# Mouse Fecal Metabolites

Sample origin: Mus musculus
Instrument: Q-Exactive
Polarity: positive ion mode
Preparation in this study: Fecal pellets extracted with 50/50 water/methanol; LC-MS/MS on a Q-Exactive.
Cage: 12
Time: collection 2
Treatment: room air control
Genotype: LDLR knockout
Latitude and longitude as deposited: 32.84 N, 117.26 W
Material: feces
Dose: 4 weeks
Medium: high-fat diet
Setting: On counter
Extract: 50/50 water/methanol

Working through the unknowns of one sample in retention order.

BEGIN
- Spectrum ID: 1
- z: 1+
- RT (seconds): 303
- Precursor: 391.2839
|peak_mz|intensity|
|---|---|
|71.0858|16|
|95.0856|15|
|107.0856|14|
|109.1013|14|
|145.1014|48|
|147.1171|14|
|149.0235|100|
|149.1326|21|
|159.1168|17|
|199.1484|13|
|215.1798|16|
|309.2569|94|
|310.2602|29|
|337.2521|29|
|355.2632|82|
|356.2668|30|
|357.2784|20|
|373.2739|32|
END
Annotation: [M+H]+ of C24H38O4; probably 12-Ketolithocholic acid, CC(CCC(=O)O)C1CCC2C3CCC4CC(O)CCC4(C)C3CC(=O)C12C or a near isomer. Class: Steroids and steroid derivatives. (p = 0.74).
Candidates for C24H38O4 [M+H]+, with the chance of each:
- 28% 12-Ketolithocholic acid, CC(CCC(=O)O)C1CCC2C3CCC4CC(O)CCC4(C)C3CC(=O)C12C
- 12% 3beta-Hydroxy-11-oxo-5beta-cholan-24-oic Acid, CC(CCC(=O)O)C1CCC2C3CCC4CC(O)CCC4(C)C3C(=O)CC12C
- 6% 3alpha,7beta-Dihydroxy-5beta-chol-22-en-24-oic Acid, CC(C=CC(=O)O)C1CCC2C3C(O)CC4CC(O)CCC4(C)C3CCC12C
- 5% 7beta-Hydroxy-12-oxo-5beta-cholan-24-oic Acid, CC(CCC(=O)O)C1CCC2C3C(O)CC4CCCCC4(C)C3CC(=O)C12C
- 49% something else
Fragment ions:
- 71.0858 C5H11+
- 95.0856 C7H11+
- 107.0856 C8H11+
- 109.1013 C8H13+
- 145.1014 C11H13+
- 147.1171 C11H15+
- 149.0235 C8H5O3+
- 149.1326 C11H17+
- 159.1168 C12H15+
- 199.1484 C15H19+
- 215.1798 C16H23+
- 309.2569 C23H33+
- 337.2521 C24H33O+
- 355.2632 C24H35O2+
- 373.2739 C24H37O3+

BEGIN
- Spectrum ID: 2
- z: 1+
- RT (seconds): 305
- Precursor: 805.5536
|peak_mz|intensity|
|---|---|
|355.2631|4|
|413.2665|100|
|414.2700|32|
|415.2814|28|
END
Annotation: Best ion formula, uncertain: C48H78NaO8+. This ion alone may not settle the call. (p = 0.67).
Fragment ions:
- 415.2814 C24H40NaO4+

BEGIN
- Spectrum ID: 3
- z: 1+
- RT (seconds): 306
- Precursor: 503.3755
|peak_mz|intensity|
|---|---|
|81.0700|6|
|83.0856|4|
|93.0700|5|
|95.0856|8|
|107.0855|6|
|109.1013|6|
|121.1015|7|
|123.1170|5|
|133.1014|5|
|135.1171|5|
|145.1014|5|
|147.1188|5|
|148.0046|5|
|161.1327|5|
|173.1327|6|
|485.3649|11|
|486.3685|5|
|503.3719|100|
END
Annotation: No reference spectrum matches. Formula: undetermined. Losses from the precursor: H2O to 485.3649. Fragments with one fitting formula: 173.1327 C13H17+, 161.1327 C12H17+, 145.1014 C11H13+, 135.1171 C10H15+, 133.1014 C10H13+, 123.1170 C9H15+, 121.1015 C9H13+, 109.1013 C8H13+, 107.0855 C8H11+, 95.0856 C7H11+, 93.0700 C7H9+, 83.0856 C6H11+, 81.0700 C6H9+.

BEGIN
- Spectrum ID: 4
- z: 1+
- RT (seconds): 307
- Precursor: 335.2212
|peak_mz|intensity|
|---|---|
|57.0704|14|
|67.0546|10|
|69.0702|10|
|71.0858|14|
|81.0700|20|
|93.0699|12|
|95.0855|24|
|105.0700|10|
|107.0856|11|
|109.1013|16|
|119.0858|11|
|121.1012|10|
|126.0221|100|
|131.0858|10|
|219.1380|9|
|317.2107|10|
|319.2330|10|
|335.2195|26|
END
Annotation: The ion is C20H31O4+. This scan alone may not settle the call. (p = 0.90).
Fragment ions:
- 57.0704 C4H9+
- 67.0546 C5H7+
- 69.0702 C5H9+
- 71.0858 C5H11+
- 81.0700 C6H9+
- 93.0699 C7H9+
- 95.0855 C7H11+
- 105.0700 C8H9+
- 107.0856 C8H11+
- 109.1013 C8H13+
- 119.0858 C9H11+
- 121.1012 C9H13+
- 131.0858 C10H11+
- 219.1380 C14H19O2+
- 317.2107 C20H29O3+
- 335.2195 precursor

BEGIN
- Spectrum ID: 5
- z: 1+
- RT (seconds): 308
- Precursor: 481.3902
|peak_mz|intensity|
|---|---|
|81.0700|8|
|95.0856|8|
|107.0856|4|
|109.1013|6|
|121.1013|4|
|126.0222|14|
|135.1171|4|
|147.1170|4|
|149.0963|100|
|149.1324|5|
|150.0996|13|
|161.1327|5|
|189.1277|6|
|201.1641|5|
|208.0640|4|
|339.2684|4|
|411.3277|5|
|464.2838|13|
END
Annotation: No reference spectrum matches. Formula: undetermined. Fragments with one fitting formula: 149.1324 C11H17+, 109.1013 C8H13+, 95.0856 C7H11+, 81.0700 C6H9+.

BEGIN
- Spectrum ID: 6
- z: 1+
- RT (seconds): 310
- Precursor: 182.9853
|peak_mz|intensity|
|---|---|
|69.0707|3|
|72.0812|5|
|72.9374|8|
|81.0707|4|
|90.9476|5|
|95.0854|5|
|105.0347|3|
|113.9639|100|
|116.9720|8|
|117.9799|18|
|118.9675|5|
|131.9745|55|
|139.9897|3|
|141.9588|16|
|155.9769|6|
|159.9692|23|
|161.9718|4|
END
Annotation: Reads as inorganic or metal-containing ion. (p = 0.80)

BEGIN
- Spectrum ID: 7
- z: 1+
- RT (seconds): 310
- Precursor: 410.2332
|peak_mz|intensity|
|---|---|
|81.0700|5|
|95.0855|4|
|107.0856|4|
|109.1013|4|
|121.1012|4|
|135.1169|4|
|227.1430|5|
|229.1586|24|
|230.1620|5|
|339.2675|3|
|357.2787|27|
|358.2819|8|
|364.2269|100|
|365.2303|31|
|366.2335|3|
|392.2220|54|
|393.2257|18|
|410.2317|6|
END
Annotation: Ion C25H32NO4+, likely [M+H]+ of C25H31NO4; structure open. (p = 0.87).
Fragment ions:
- 81.0700 C6H9+
- 95.0855 C7H11+
- 227.1430 C16H19O+
- 229.1586 C16H21O+
- 364.2269 C24H30NO2+
- 392.2220 C25H30NO3+
- 410.2317 precursor

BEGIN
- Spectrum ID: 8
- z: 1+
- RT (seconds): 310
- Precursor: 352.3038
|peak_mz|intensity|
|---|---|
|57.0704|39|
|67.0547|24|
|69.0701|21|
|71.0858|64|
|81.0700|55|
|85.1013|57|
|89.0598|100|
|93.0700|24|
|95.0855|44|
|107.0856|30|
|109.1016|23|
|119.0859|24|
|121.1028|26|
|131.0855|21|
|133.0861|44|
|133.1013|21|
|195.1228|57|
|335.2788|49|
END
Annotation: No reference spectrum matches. Formula: undetermined. Losses from the precursor: NH3 to 335.2788. Fragments with one fitting formula: 133.1013 C10H13+, 131.0855 C10H11+, 119.0859 C9H11+, 109.1016 C8H13+, 107.0856 C8H11+, 95.0855 C7H11+, 93.0700 C7H9+, 89.0598 C4H9O2+, 85.1013 C6H13+, 81.0700 C6H9+, 71.0858 C5H11+, 69.0701 C5H9+, 67.0547 C5H7+, 57.0704 C4H9+. Often a marker: 89.0598 (polyethylene glycol unit); isomers are possible.

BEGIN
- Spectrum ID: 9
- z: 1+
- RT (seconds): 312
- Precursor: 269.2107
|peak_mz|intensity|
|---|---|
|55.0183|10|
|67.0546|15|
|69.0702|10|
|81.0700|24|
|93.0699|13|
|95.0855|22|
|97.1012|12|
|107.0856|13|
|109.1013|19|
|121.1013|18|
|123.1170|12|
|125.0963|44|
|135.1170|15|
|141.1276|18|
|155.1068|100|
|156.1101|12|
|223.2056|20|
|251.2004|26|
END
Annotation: A weak lead: FA 16:2;O, C16H28O3, [M+H]+. (p = 0.54).
Fragment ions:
- 55.0183 C3H3O+
- 67.0546 C5H7+
- 69.0702 C5H9+
- 81.0700 C6H9+
- 93.0699 C7H9+
- 95.0855 C7H11+
- 97.1012 C7H13+
- 107.0856 C8H11+
- 109.1013 C8H13+
- 121.1013 C9H13+
- 123.1170 C9H15+
- 125.0963 C8H13O+
- 135.1170 C10H15+
- 141.1276 C9H17O+
- 155.1068 C9H15O2+
- 223.2056 C15H27O+
- 251.2004 C16H27O2+

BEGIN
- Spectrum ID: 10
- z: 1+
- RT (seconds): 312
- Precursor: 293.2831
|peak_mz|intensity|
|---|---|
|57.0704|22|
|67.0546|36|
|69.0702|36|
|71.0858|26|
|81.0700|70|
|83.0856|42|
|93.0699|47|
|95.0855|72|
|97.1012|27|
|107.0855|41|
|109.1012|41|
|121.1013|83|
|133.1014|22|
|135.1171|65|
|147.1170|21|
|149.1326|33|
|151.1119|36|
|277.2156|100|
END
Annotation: Best ion formula, uncertain: C20H37O+. (p = 0.70).
Fragment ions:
- 57.0704 C4H9+
- 67.0546 C5H7+
- 69.0702 C5H9+
- 71.0858 C5H11+
- 81.0700 C6H9+
- 83.0856 C6H11+
- 93.0699 C7H9+
- 95.0855 C7H11+
- 97.1012 C7H13+
- 107.0855 C8H11+
- 109.1012 C8H13+
- 121.1013 C9H13+
- 133.1014 C10H13+
- 135.1171 C10H15+
- 147.1170 C11H15+
- 149.1326 C11H17+
- 151.1119 C10H15O+

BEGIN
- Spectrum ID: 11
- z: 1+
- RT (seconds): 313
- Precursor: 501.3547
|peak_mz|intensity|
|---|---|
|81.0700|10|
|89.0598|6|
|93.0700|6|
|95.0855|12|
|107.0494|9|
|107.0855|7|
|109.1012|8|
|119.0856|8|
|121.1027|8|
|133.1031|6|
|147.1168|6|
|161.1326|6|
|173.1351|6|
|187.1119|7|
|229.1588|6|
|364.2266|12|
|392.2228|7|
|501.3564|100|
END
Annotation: Best ion formula, uncertain: C31H49O5+. This scan alone may not settle the call. (p = 0.80).
Candidates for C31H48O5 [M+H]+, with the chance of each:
- 15% CC(=O)OC(CC=O)C(C)C1CCC2(C)C3=C(CCC12C)C1(C)CCC(OC(C)=O)C(C)(C)C1CC3
- 85% something else
Fragment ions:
- 81.0700 C6H9+
- 93.0700 C7H9+
- 95.0855 C7H11+
- 107.0494 C7H7O+
- 107.0855 C8H11+
- 109.1012 C8H13+
- 119.0856 C9H11+
- 147.1168 C11H15+
- 161.1326 C12H17+
- 187.1119 C13H15O+
- 229.1588 C16H21O+
- 364.2266 C21H32O5+•
- 501.3564 precursor

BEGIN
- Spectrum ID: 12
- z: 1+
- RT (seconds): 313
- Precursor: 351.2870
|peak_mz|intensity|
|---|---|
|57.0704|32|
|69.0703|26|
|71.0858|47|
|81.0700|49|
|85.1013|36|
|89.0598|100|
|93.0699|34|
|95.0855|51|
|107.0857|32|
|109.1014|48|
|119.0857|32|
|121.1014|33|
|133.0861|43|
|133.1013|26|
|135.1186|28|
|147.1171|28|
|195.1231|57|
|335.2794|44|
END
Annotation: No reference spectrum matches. Formula: undetermined. Fragments with one fitting formula: 147.1171 C11H15+, 133.1013 C10H13+, 121.1014 C9H13+, 119.0857 C9H11+, 109.1014 C8H13+, 107.0857 C8H11+, 95.0855 C7H11+, 93.0699 C7H9+, 89.0598 C4H9O2+, 85.1013 C6H13+, 81.0700 C6H9+, 71.0858 C5H11+, 69.0703 C5H9+, 57.0704 C4H9+. Often a marker: 89.0598 (polyethylene glycol unit); isomers are possible.

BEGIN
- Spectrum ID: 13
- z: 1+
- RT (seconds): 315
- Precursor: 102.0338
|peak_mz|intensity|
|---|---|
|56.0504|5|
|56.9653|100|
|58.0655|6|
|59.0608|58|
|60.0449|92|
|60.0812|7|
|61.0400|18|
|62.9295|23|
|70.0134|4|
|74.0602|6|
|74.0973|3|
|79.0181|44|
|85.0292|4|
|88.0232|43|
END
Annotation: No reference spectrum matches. Formula: undetermined.

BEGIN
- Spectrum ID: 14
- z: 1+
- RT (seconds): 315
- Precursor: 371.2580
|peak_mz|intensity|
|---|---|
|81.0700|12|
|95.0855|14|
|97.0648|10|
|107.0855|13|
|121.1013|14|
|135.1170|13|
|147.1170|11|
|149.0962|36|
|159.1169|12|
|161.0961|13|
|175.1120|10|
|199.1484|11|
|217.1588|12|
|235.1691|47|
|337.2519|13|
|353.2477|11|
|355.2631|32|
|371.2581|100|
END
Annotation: Likely 3-oxochola-4,6-dien-24-oate, CC(CCC(=O)O)C1CCC2C3C=CC4=CC(=O)CCC4(C)C3CCC12C (C24H34O3, [M+H]+). (p = 0.85).
Candidates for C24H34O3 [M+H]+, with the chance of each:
- 85% 3-oxochola-4,6-dien-24-oate, CC(CCC(=O)O)C1CCC2C3C=CC4=CC(=O)CCC4(C)C3CCC12C
- 3% C=CCC1CC2=CC(=O)CCC2(C)C2CCC3(C)C(CC(=O)O)CCC3C12
- 12% something else
Fragment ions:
- 81.0700 C6H9+
- 95.0855 C7H11+
- 97.0648 C6H9O+
- 107.0855 C8H11+
- 121.1013 C9H13+
- 135.1170 C10H15+
- 147.1170 C11H15+
- 149.0962 C10H13O+
- 159.1169 C12H15+
- 161.0961 C11H13O+
- 175.1120 C12H15O+
- 199.1484 C15H19+
- 217.1588 C15H21O+
- 235.1691 C15H23O2+
- 353.2477 C24H33O2+
- 371.2581 precursor

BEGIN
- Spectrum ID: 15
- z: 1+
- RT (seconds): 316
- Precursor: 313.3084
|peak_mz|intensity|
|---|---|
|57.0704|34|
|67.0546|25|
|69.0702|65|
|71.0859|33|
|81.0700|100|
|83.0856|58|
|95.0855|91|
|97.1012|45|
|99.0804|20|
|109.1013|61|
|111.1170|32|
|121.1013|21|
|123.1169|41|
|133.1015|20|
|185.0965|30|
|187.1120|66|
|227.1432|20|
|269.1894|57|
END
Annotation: Ion C20H41O2+, likely [M+H]+ of C20H40O2; structure open. (p = 0.82).
Fragment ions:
- 57.0704 C4H9+
- 67.0546 C5H7+
- 69.0702 C5H9+
- 71.0859 C5H11+
- 81.0700 C6H9+
- 83.0856 C6H11+
- 95.0855 C7H11+
- 97.1012 C7H13+
- 99.0804 C6H11O+
- 109.1013 C8H13+
- 111.1170 C8H15+
- 121.1013 C9H13+
- 123.1169 C9H15+

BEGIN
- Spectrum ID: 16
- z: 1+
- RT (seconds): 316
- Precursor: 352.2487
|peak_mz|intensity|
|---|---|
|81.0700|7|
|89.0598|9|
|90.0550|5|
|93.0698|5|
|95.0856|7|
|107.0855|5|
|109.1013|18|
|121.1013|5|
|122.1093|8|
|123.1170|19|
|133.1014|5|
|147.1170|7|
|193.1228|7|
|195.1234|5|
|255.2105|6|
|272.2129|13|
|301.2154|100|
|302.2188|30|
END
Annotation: Best ion formula, uncertain: C20H34NO4+.

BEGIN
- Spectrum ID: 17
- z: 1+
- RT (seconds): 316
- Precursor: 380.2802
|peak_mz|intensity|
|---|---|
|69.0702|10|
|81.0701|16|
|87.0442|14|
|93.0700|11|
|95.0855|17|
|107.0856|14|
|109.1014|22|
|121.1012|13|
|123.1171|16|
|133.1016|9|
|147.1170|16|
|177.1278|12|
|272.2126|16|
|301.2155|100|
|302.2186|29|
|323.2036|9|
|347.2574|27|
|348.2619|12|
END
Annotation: Best ion formula, uncertain: C22H38NO4+. (p = 0.78).
Fragment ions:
- 69.0702 C5H9+
- 81.0701 C6H9+
- 87.0442 C4H7O2+
- 93.0700 C7H9+
- 95.0855 C7H11+
- 107.0856 C8H11+
- 109.1014 C8H13+
- 121.1012 C9H13+
- 123.1171 C9H15+
- 133.1016 C10H13+
- 147.1170 C11H15+
- 177.1278 C12H17O+
- 272.2126 C19H28O+•
- 301.2155 C20H29O2+

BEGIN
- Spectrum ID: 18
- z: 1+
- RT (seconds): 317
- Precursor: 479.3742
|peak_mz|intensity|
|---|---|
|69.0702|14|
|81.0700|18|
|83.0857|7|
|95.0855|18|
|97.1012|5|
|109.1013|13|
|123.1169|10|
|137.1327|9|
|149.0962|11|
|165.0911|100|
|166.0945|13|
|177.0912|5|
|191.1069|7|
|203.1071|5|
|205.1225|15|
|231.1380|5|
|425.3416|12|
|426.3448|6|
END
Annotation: [M+H]+ of C29H50O5; a weak lead is Cc1c(C)c2c(c(C)c1O)CCC(C)(CCCC(C)CCCC(C)(O)CCC(O)C(C)(C)O)O2 or something close to it. Class: Prenol lipids. (p = 0.51).
Candidates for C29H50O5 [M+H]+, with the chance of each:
- 12% Cc1c(C)c2c(c(C)c1O)CCC(C)(CCCC(C)CCCC(C)(O)CCC(O)C(C)(C)O)O2
- 6% CCC(O)C(O)CCC(C)(O)CCCC(C)CCCC1(C)CCc2c(C)c(O)c(C)c(C)c2O1
- 4% Cc1c(C)c2c(c(C)c1O)CCC(C)(CCCC(CO)CCCC(CO)CCCC(C)CO)O2
- 78% something else
Fragment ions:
- 69.0702 C5H9+
- 81.0700 C6H9+
- 83.0857 C6H11+
- 95.0855 C7H11+
- 97.1012 C7H13+
- 109.1013 C8H13+
- 123.1169 C9H15+
- 137.1327 C10H17+
- 149.0962 C10H13O+
- 165.0911 C10H13O2+
- 177.0912 C11H13O2+
- 191.1069 C12H15O2+
- 203.1071 C13H15O2+
- 205.1225 C13H17O2+
- 231.1380 C15H19O2+
- 425.3416 C29H45O2+

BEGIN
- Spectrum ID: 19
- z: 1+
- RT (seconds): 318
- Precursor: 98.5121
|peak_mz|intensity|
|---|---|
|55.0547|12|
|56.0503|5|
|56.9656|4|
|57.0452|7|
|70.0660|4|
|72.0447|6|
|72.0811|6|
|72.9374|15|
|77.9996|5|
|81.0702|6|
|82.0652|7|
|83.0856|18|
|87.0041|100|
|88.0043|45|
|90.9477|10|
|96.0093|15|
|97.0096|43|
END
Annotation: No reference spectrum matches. Formula: undetermined.

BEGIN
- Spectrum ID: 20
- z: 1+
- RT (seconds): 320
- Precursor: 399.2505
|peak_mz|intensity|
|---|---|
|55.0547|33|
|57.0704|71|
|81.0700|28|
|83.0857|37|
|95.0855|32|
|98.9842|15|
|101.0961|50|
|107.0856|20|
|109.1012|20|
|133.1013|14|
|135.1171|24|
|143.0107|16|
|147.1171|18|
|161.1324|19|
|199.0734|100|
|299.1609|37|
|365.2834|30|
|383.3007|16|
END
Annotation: Tentatively Tri(butoxyethyl)phosphate, CCCCOCCOP(=O)(OCCOCCCC)OCCOCCCC (C18H39O7P, [M+H]+). (p = 0.66).
Candidates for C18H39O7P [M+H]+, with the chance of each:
- 66% Tri(butoxyethyl)phosphate, CCCCOCCOP(=O)(OCCOCCCC)OCCOCCCC
- 3% tris[2-(2-methylpropoxy)ethyl] phosphate, CC(C)COCCOP(=O)(OCCOCC(C)C)OCCOCC(C)C
- 3% tris(2-butan-2-yloxyethyl) phosphate, CCC(C)OCCOP(=O)(OCCOC(C)CC)OCCOC(C)CC
- 28% something else
Fragment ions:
- 55.0547 C4H7+
- 57.0704 C4H9+
- 81.0700 C6H9+
- 83.0857 C6H11+
- 95.0855 C7H11+
- 98.9842 H4O4P+
- 101.0961 C6H13O+
- 107.0856 C8H11+
- 109.1012 C8H13+
- 133.1013 C10H13+
- 135.1171 C10H15+
- 143.0107 C2H8O5P+
- 147.1171 C11H15+
- 161.1324 C12H17+
- 199.0734 C6H16O5P+
- 299.1609 C12H28O6P+

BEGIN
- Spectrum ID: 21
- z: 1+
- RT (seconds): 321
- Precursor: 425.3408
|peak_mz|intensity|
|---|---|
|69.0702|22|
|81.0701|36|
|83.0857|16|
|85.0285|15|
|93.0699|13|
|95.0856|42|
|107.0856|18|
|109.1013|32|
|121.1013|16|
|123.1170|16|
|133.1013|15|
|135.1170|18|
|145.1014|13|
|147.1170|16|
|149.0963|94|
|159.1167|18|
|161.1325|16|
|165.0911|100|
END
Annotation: Ion C29H45O2+, likely [M+H]+ of C29H44O2; structure open. Class: Prenol lipids. (p = 0.84).
Candidates, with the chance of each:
- 50% alpha-Tocotrienol, CC(C)=CCCC(C)=CCCC(C)=CCCC1(C)CCc2c(C)c(O)c(C)c(C)c2O1 as [M+H]+
- 7% C=C(CCC=C(C)CCC=C(C)CCC=C(C)C)CCc1c(C)c(O)c(C)c(C)c1O as [M+H]+
- 5% CC(C)=CCCC(C)=CCCC(C)=CCCC(C)(O)CCc1c(C)c(O)c(C)c(C)c1O as [M+H-H2O]+
- 4% C=CC(=C(C)CCC=C(C)CCCC(C)C)C1(C)CCc2c(C)c(O)c(C)c(C)c2O1 as [M+H]+
- 4% CC(C)=CCCC(C)=CCCC(C)=CCCC(C)(O)CCc1c(C)c(C)c(O)c(O)c1C as [M+H-H2O]+
- 30% something else
Fragment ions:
- 69.0702 C5H9+
- 81.0701 C6H9+
- 83.0857 C6H11+
- 85.0285 C4H5O2+
- 93.0699 C7H9+
- 95.0856 C7H11+
- 107.0856 C8H11+
- 109.1013 C8H13+
- 121.1013 C9H13+
- 123.1170 C9H15+
- 133.1013 C10H13+
- 135.1170 C10H15+
- 145.1014 C11H13+
- 147.1170 C11H15+
- 149.0963 C10H13O+
- 159.1167 C12H15+
- 161.1325 C12H17+
- 165.0911 C10H13O2+

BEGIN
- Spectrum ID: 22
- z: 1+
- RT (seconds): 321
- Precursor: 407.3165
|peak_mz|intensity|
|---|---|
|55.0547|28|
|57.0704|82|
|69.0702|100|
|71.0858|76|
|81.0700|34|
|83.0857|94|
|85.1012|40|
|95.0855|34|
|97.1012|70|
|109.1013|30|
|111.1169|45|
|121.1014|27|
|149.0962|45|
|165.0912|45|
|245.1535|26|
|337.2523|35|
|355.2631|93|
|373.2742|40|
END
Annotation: Best ion formula, uncertain: C25H43O4+. (p = 0.69).
Fragment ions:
- 55.0547 C4H7+
- 57.0704 C4H9+
- 69.0702 C5H9+
- 71.0858 C5H11+
- 81.0700 C6H9+
- 83.0857 C6H11+
- 85.1012 C6H13+
- 95.0855 C7H11+
- 97.1012 C7H13+
- 109.1013 C8H13+
- 111.1169 C8H15+
- 121.1014 C9H13+
- 149.0962 C10H13O+
- 165.0912 C10H13O2+
- 337.2523 C24H33O+
- 355.2631 C24H35O2+
- 373.2742 C24H37O3+

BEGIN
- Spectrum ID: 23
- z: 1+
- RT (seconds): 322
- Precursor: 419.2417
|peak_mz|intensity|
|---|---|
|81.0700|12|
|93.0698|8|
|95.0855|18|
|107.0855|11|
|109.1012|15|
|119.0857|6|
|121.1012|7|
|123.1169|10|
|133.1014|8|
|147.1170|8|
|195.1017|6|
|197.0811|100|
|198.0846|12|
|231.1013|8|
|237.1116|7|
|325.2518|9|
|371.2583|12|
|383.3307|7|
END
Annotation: Ion C24H35O6+, likely [M+H]+ of C24H34O6; structure open. Class: Prenol lipids. (p = 0.72).
Fragment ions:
- 81.0700 C6H9+
- 93.0698 C7H9+
- 95.0855 C7H11+
- 107.0855 C8H11+
- 109.1012 C8H13+
- 119.0857 C9H11+
- 121.1012 C9H13+
- 123.1169 C9H15+
- 133.1014 C10H13+
- 147.1170 C11H15+
- 195.1017 C11H15O3+
- 197.0811 C10H13O4+
- 231.1013 C14H15O3+
- 237.1116 C13H17O4+

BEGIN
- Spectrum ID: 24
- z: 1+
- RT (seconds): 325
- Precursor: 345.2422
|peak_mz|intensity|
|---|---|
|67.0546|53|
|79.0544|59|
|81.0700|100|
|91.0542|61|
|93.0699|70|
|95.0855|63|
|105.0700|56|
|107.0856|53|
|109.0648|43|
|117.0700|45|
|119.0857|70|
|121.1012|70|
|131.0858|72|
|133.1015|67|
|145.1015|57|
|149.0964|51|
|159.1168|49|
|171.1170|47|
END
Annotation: Best ion formula, uncertain: C22H33O3+. (p = 0.78).
Fragment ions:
- 67.0546 C5H7+
- 79.0544 C6H7+
- 81.0700 C6H9+
- 91.0542 C7H7+
- 93.0699 C7H9+
- 95.0855 C7H11+
- 105.0700 C8H9+
- 107.0856 C8H11+
- 109.0648 C7H9O+
- 117.0700 C9H9+
- 119.0857 C9H11+
- 121.1012 C9H13+
- 131.0858 C10H11+
- 133.1015 C10H13+
- 145.1015 C11H13+
- 149.0964 C10H13O+
- 159.1168 C12H15+
- 171.1170 C13H15+

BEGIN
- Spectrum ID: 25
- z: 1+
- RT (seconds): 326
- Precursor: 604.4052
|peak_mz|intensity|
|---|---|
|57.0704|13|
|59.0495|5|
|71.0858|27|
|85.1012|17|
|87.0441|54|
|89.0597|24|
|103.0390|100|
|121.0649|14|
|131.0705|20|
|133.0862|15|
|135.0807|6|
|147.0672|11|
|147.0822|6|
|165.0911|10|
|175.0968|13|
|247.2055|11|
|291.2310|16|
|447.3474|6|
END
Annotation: [M+NH4]+ of C31H54O10; a weak lead is CCCCCCCCCc1ccc(OCCOCCOCCOCCOCCOCCOCCOCC(=O)O)cc1 or something close to it. Class: Phenol ethers. (p = 0.52).
Candidates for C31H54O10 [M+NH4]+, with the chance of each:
- 39% CCCCCCCCCc1ccc(OCCOCCOCCOCCOCCOCCOCCOCC(=O)O)cc1
- 5% CCC(C)CCC(CC)c1ccc(OCCOCCOCCOCCOCCOCCOCCOCC(=O)O)cc1
- 3% CCCCCCC(C)(C)c1ccc(OCCOCCOCCOCCOCCOCCOCCOCC(=O)O)cc1 (in silico)
- 53% something else
Fragment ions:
- 57.0704 C4H9+
- 59.0495 C3H7O+
- 71.0858 C5H11+
- 85.1012 C6H13+
- 87.0441 C4H7O2+
- 89.0597 C4H9O2+
- 103.0390 C4H7O3+
- 121.0649 C8H9O+
- 131.0705 C6H11O3+
- 133.0862 C6H13O3+
- 135.0807 C9H11O+
- 165.0911 C10H13O2+
- 175.0968 C8H15O4+
- 247.2055 C17H27O+
- 291.2310 C19H31O2+
- 447.3474 C28H47O4+
